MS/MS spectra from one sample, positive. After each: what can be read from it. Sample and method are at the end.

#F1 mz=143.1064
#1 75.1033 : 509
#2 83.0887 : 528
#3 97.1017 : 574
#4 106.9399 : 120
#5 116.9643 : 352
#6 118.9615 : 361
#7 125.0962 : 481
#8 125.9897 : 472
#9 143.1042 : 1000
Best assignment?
Neutral losses: H2O to 125.0962, CH2O2 to 97.1017. By mass alone: 97.1017 C7H13+. Retention time: 1.4 min.

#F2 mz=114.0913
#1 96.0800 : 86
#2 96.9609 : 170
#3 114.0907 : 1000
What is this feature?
Ion formula probably C6H12NO+. A better scan would help confirm this. Retention time: 1.4 min.

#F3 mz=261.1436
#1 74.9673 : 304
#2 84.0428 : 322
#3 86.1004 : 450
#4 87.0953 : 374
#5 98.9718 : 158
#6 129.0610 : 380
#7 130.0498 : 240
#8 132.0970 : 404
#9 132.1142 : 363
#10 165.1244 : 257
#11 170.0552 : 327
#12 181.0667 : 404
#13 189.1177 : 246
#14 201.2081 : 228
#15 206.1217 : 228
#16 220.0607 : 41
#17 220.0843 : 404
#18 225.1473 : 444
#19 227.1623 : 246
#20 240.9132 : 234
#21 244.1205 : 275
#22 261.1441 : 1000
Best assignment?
Ion formula C11H21N2O5+; adduct and structure open. A better scan would help confirm this. Much of the strong signal is not assigned to this ion. Retention time: 1.4 min.

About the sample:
Sample origin: Homo sapiens
Acquired on: maXis
Treatment: personal products resumed
Time: week 9
Method: C18 positive ESI, maXis Q-TOF
Material: skin swab, Face
Clinical group: healthy
Title: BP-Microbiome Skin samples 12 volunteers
